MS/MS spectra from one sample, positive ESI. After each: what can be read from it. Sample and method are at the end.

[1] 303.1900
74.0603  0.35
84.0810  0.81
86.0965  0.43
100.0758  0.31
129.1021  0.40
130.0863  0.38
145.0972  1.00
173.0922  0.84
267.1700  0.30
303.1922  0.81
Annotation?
Likely formula C14H26N2O5 ([M+H]+, ion C14H27N2O5+). Retention time: 81 s.
Peak formulas, by exact mass: 303.1922 C14H27N2O5+ precursor; 267.1700 C14H23N2O3+ (loss of 2 H2O); 173.0922 C7H13N2O3+ (loss of C7H14O2); 145.0972 C6H13N2O2+ (loss of C8H14O3); 130.0863 C6H12NO2+ (loss of C8H15NO3); 129.1021 C6H13N2O+ (loss of C8H14O4); 100.0758 C5H10NO+; 86.0965 C5H12N+; 84.0810 C5H10N+; 74.0603 C3H8NO+

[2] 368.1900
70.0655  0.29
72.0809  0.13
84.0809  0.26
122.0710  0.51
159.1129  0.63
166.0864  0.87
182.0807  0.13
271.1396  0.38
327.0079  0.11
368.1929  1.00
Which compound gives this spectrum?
By mass alone: 159.1129 C7H15N2O2+, 122.0710 C6H8N3+, 84.0809 C5H10N+, 72.0809 C4H10N+, 70.0655 C4H8N+. Possible markers: 84.0809 (lysine or pipecolate immonium), 70.0655 (proline immonium). Retention time: 81 s.

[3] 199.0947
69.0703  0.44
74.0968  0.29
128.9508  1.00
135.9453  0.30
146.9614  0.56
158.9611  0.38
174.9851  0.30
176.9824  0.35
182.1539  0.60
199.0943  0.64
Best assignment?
By mass alone: 69.0703 C5H9+. Retention time: 81 s.

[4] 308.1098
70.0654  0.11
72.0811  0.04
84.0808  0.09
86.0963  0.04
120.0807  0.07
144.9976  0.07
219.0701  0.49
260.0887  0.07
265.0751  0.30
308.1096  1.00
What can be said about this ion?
Ion formula probably C13H19NNaO6+. This ion alone may not settle the call. Retention time: 82 s.
Peak formulas, by exact mass: 308.1096 C13H19NNaO6+ precursor; 260.0887 C12H15NNaO4+ (loss of CH4O2); 120.0807 C8H10N+ (loss of C5H9NaO6); 86.0963 C5H12N+; 84.0808 C5H10N+; 72.0811 C4H10N+; 70.0654 C4H8N+

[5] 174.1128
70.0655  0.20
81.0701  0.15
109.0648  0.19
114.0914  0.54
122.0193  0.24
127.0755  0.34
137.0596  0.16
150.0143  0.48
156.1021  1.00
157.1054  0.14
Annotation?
Likely formula C8H15NO3 ([M+H]+, ion C8H16NO3+). Retention time: 82 s.
Peak formulas, by exact mass: 156.1021 C8H14NO2+ (loss of H2O); 127.0755 C7H11O2+ (loss of CH5NO); 114.0914 C6H12NO+ (loss of C2H4O2); 109.0648 C7H9O+ (loss of CH7NO2); 81.0701 C6H9+ (loss of C2H7NO3); 70.0655 C4H8N+ (loss of C4H8O3)

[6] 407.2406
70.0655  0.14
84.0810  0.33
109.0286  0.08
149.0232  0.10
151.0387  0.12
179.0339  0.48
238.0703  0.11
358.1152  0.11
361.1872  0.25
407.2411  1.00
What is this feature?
By mass alone: 109.0286 C6H5O2+, 84.0810 C5H10N+, 70.0655 C4H8N+. Possible markers: 84.0810 (lysine or pipecolate immonium), 70.0655 (proline immonium). Retention time: 82 s.

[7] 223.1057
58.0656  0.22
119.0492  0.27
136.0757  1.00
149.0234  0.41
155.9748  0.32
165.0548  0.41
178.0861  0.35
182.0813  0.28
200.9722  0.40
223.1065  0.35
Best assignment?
By mass alone: 58.0656 C3H8N+. Retention time: 83 s.

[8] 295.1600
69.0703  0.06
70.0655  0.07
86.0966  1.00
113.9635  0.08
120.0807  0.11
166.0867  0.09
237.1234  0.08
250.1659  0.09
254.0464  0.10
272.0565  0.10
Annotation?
By mass alone: 120.0807 C8H10N+, 86.0966 C5H12N+, 70.0655 C4H8N+, 69.0703 C5H9+. Possible markers: 86.0966 (leucine or isoleucine immonium). Retention time: 83 s.

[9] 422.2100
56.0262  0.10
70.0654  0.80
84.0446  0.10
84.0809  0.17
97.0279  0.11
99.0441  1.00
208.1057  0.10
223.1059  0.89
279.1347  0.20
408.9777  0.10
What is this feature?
By mass alone: 84.0809 C5H10N+, 84.0446 C4H6NO+, 70.0654 C4H8N+. Possible markers: 84.0809 (lysine or pipecolate immonium), 70.0654 (proline immonium). Retention time: 84 s.

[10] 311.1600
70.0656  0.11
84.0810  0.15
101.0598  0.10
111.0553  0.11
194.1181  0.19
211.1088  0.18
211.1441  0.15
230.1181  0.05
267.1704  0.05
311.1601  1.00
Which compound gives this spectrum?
Ion formula probably C15H23N2O5+. Retention time: 84 s.
Peak formulas, by exact mass: 311.1601 C15H23N2O5+ precursor; 267.1704 C14H23N2O3+ (loss of CO2); 230.1181 C14H16NO2+ (loss of CH7NO3); 211.1441 C11H19N2O2+ (loss of C4H4O3); 211.1088 C10H15N2O3+ (loss of C5H8O2); 194.1181 C11H16NO2+ (loss of C4H7NO3); 111.0553 C5H7N2O+; 101.0598 C5H9O2+; 84.0810 C5H10N+; 70.0656 C4H8N+

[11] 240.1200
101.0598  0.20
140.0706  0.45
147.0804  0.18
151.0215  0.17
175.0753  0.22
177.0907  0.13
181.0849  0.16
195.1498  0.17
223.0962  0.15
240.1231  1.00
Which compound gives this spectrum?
Likely formula C12H17NO4 ([M+H]+, ion C12H18NO4+). Retention time: 84 s.
Peak formulas, by exact mass: 240.1231 C12H18NO4+ precursor; 223.0962 C12H15O4+ (loss of NH3); 177.0907 C11H13O2+ (loss of CH5NO2); 175.0753 C11H11O2+ (loss of CH7NO2); 147.0804 C10H11O+ (loss of C2H7NO3); 140.0706 C7H10NO2+ (loss of C5H8O2); 101.0598 C5H9O2+ (loss of C7H9NO2)

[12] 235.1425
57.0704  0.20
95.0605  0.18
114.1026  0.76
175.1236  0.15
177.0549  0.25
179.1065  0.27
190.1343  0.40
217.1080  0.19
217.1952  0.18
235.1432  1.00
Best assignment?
Ion formula probably C13H19N2O2+. The call may need more than this one scan. Retention time: 84 s.

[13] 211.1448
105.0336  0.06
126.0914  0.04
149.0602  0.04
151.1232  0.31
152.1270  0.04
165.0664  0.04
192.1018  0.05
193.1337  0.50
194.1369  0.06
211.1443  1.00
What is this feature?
Ion formula probably C11H19N2O2+. Retention time: 85 s.
Peak formulas, by exact mass: 211.1443 C11H19N2O2+ precursor; 193.1337 C11H17N2O+ (loss of H2O); 151.1232 C9H15N2+ (loss of C2H4O2); 126.0914 C7H12NO+ (loss of C4H7NO); 105.0336 C7H5O+ (loss of C4H14N2O)

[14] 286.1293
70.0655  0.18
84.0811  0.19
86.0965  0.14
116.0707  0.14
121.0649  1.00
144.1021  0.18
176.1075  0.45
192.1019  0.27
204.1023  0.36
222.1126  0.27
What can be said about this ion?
Losses from the precursor: CH2O2 + H2O to 222.1126. Candidate ion formulas, none certain: C13H20NO6+ (85% of fragment height). If right, neutral C13H19NO6, [M+H]+. Assuming C13H20NO6+: fragment formulas: 222.1126 C12H16NO3+, 204.1023 C12H14NO2+, 192.1019 C11H14NO2+, 176.1075 C11H14NO+, 144.1021 C7H14NO2+, 121.0649 C8H9O+, 116.0707 C5H10NO2+, 86.0965 C5H12N+, 84.0811 C5H10N+, 70.0655 C4H8N+. Retention time: 85 s.

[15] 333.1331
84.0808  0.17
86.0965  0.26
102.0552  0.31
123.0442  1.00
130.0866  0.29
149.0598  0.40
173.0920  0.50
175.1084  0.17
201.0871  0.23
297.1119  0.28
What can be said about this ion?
Losses from the precursor: 2 H2O to 297.1119. By mass alone: 173.0920 C7H13N2O3+, 130.0866 C6H12NO2+, 123.0442 C7H7O2+, 102.0552 C4H8NO2+, 86.0965 C5H12N+, 84.0808 C5H10N+. Possible markers: 86.0965 (leucine or isoleucine immonium), 84.0808 (lysine or pipecolate immonium). Retention time: 86 s.

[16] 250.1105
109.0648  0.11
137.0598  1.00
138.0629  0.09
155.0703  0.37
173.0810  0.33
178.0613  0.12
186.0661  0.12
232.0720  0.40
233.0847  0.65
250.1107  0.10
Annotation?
Likely formula C10H16O4S ([M+NH4]+, ion C10H20NO4S+). Retention time: 86 s.
Peak formulas, by exact mass: 250.1107 C10H20NO4S+ precursor; 233.0847 C10H17O4S+ (loss of NH3); 173.0810 C8H13O4+ (loss of C2H7NS); 155.0703 C8H11O3+ (loss of C2H9NOS); 137.0598 C8H9O2+ (loss of C2H11NO2S); 109.0648 C7H9O+ (loss of C3H11NO3S)

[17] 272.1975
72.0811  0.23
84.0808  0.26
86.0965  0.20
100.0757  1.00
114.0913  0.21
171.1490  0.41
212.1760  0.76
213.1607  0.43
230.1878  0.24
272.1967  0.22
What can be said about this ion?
Tentatively N-[4-[3-acetamidopropyl(acetyl)amino]butyl]acetamide, CC(=O)NCCCCN(CCCNC(C)=O)C(C)=O (C13H25N3O3, [M+H]+). Retention time: 87 s.
Candidates for C13H25N3O3 [M+H]+, with the chance of each: N-[4-[3-acetamidopropyl(acetyl)amino]butyl]acetamide, CC(=O)NCCCCN(CCCNC(C)=O)C(C)=O: 53%; none of these: 47%
Peak formulas, by exact mass: 272.1967 C13H26N3O3+ precursor; 213.1607 C11H21N2O2+ (loss of C2H5NO); 212.1760 C11H22N3O+ (loss of C2H4O2); 171.1490 C9H19N2O+ (loss of C4H7NO2); 114.0913 C6H12NO+ (loss of C7H14N2O2); 100.0757 C5H10NO+ (loss of C8H16N2O2); 86.0965 C5H12N+ (loss of C8H14N2O3); 84.0808 C5H10N+ (loss of C8H16N2O3); 72.0811 C4H10N+

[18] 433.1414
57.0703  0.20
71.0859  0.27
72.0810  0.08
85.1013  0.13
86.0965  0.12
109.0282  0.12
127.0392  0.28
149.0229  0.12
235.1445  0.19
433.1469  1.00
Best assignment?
By mass alone: 127.0392 C6H7O3+, 86.0965 C5H12N+, 85.1013 C6H13+, 72.0810 C4H10N+, 71.0859 C5H11+, 57.0703 C4H9+. Possible markers: 86.0965 (leucine or isoleucine immonium). Candidate ion formulas, none certain: C15H26N2NaO11+ (92% of fragment height). Retention time: 87 s.

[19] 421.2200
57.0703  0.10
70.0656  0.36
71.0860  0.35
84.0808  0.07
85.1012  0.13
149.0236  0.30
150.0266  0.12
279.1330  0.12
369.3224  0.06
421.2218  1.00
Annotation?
By mass alone: 85.1012 C6H13+, 84.0808 C5H10N+, 71.0860 C5H11+, 70.0656 C4H8N+, 57.0703 C4H9+. Possible markers: 84.0808 (lysine or pipecolate immonium), 70.0656 (proline immonium). Retention time: 88 s.

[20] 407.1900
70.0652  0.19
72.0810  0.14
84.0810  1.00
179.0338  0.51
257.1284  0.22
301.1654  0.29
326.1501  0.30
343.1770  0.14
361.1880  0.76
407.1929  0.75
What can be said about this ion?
By mass alone: 84.0810 C5H10N+, 72.0810 C4H10N+, 70.0652 C4H8N+. Possible markers: 84.0810 (lysine or pipecolate immonium), 70.0652 (proline immonium). Retention time: 88 s.

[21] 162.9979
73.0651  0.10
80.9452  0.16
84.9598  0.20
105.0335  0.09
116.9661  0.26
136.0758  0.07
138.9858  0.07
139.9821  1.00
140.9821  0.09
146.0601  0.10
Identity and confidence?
Reads as inorganic or metal-containing ion. Retention time: 88 s.

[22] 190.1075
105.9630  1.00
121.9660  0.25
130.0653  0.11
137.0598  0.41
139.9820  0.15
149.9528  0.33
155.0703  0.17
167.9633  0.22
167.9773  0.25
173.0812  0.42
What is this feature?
Likely formula C8H12O4 ([M+NH4]+, ion C8H16NO4+). Much of the strong signal is not assigned to this ion. Retention time: 88 s.

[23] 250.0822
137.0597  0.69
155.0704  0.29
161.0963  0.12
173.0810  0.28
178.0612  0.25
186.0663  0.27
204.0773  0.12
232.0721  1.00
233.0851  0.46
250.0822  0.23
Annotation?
Likely formula C11H11N3O4 ([M+H]+, ion C11H12N3O4+). Retention time: 89 s.
Peak formulas, by exact mass: 250.0822 C11H12N3O4+ precursor; 232.0721 C11H10N3O3+ (loss of H2O); 204.0773 C10H10N3O2+ (loss of CH2O2); 186.0663 C10H8N3O+ (loss of CH2O2 + H2O); 178.0612 C8H8N3O2+ (loss of C3H4O2); 155.0704 C8H11O3+ (loss of C3HN3O); 137.0597 C8H9O2+ (loss of C3H3N3O2)

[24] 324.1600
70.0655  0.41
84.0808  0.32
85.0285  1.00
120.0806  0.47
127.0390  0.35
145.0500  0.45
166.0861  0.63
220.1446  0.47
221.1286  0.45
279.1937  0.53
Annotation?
By mass alone: 127.0390 C6H7O3+, 120.0806 C8H10N+, 85.0285 C4H5O2+, 84.0808 C5H10N+, 70.0655 C4H8N+. Possible markers: 120.0806 (phenylalanine immonium), 84.0808 (lysine or pipecolate immonium), 70.0655 (proline immonium). Retention time: 89 s.

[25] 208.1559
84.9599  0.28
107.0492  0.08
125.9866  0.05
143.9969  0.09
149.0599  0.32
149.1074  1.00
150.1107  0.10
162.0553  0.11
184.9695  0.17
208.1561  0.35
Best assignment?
Ion formula probably C10H18N5+. The call may need more than this one scan. Retention time: 90 s.
Candidates for C10H17N5 [M+H]+, with the chance of each: 2-[4-(pyridin-2-ylamino)butyl]guanidine, NC(N)=NCCCCNc1ccccn1: 12%; none of these: 88%
Peak formulas, by exact mass: 208.1561 C10H18N5+ precursor; 149.1074 C9H13N2+ (loss of CH5N3)

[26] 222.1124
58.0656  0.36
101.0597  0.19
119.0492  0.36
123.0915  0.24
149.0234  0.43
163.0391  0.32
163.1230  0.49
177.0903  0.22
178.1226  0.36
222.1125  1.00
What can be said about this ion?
Ion formula probably C12H16NO3+. Retention time: 90 s.
Peak formulas, by exact mass: 222.1125 C12H16NO3+ precursor; 178.1226 C11H16NO+ (loss of CO2); 177.0903 C11H13O2+ (loss of CH3NO); 163.0391 C9H7O3+ (loss of C3H9N); 149.0234 C8H5O3+ (loss of C4H11N); 119.0492 C8H7O+ (loss of C4H9NO2); 101.0597 C5H9O2+ (loss of C7H7NO); 58.0656 C3H8N+ (loss of C9H8O3)

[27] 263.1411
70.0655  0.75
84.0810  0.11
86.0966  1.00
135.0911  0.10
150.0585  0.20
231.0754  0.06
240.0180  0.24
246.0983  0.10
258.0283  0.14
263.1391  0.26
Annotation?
Likely formula C14H18N2O3 ([M+H]+, ion C14H19N2O3+). Retention time: 91 s.
Peak formulas, by exact mass: 263.1391 C14H19N2O3+ precursor; 135.0911 C8H11N2+ (loss of C6H8O3); 86.0966 C5H12N+ (loss of C9H7NO3); 84.0810 C5H10N+ (loss of C9H9NO3); 70.0655 C4H8N+ (loss of C10H11NO3)

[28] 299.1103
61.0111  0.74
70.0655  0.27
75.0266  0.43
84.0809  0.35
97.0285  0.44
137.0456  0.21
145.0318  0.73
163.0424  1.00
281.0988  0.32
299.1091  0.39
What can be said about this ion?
Losses from the precursor: H2O to 281.0988. By mass alone: 97.0285 C5H5O2+, 84.0809 C5H10N+, 70.0655 C4H8N+. Possible markers: 84.0809 (lysine or pipecolate immonium), 70.0655 (proline immonium). Retention time: 92 s.

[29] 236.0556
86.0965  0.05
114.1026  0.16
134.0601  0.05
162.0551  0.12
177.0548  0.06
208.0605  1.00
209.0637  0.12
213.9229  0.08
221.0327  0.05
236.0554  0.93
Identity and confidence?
Likely formula C11H9NO5 ([M+H]+, ion C11H10NO5+). Retention time: 92 s.
Peak formulas, by exact mass: 236.0554 C11H10NO5+ precursor; 208.0605 C10H10NO4+ (loss of CO); 177.0548 C10H9O3+ (loss of CHNO2); 162.0551 C9H8NO2+ (loss of C2H2O3); 134.0601 C8H8NO+ (loss of C3H2O4)

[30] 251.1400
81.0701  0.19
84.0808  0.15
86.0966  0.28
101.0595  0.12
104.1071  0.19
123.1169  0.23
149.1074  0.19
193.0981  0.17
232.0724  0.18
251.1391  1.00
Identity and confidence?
Likely formula C13H18N2O3 ([M+H]+, ion C13H19N2O3+). Retention time: 93 s.
Peak formulas, by exact mass: 251.1391 C13H19N2O3+ precursor; 193.0981 C10H13N2O2+ (loss of C3H6O); 149.1074 C9H13N2+ (loss of C4H6O3); 123.1169 C9H15+ (loss of C4H4N2O3); 104.1071 C5H14NO+ (loss of C8H5NO2); 101.0595 C5H9O2+ (loss of C8H10N2O); 86.0966 C5H12N+ (loss of C8H7NO3); 84.0808 C5H10N+ (loss of C8H9NO3); 81.0701 C6H9+ (loss of C7H10N2O3)

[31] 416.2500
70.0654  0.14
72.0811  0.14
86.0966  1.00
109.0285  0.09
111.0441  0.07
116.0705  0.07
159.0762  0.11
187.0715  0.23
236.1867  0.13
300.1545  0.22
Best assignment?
Ion formula probably C18H34N5O6+. Retention time: 93 s.
Peak formulas, by exact mass: 300.1545 C13H22N3O5+ (loss of C5H12N2O); 236.1867 C12H22N5+ (loss of C6H12O6); 187.0715 C7H11N2O4+; 159.0762 C6H11N2O3+; 116.0705 C5H10NO2+; 111.0441 C6H7O2+; 109.0285 C6H5O2+; 86.0966 C5H12N+; 72.0811 C4H10N+; 70.0654 C4H8N+

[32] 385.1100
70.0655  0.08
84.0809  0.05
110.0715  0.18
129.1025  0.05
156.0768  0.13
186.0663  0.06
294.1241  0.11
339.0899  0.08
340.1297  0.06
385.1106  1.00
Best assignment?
By mass alone: 129.1025 C6H13N2O+, 84.0809 C5H10N+, 70.0655 C4H8N+. Possible markers: 84.0809 (lysine or pipecolate immonium), 70.0655 (proline immonium). Retention time: 94 s.

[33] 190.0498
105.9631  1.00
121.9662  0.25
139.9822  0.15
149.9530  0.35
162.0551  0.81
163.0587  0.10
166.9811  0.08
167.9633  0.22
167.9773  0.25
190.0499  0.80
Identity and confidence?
Composition C10H8NO3+; not identified further. This scan alone may not settle the call. Much of the strong signal is not assigned to this ion. Retention time: 94 s.

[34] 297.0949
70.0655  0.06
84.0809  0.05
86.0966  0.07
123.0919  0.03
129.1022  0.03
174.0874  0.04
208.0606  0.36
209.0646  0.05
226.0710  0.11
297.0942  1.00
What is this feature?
Reads as inorganic or metal-containing ion. This scan alone may not settle the call. Retention time: 94 s.

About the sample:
Species: Rattus norvegicus
Instrument: Q Exactive
Sample metadata: material: feces
Data set: ONR RatStudy
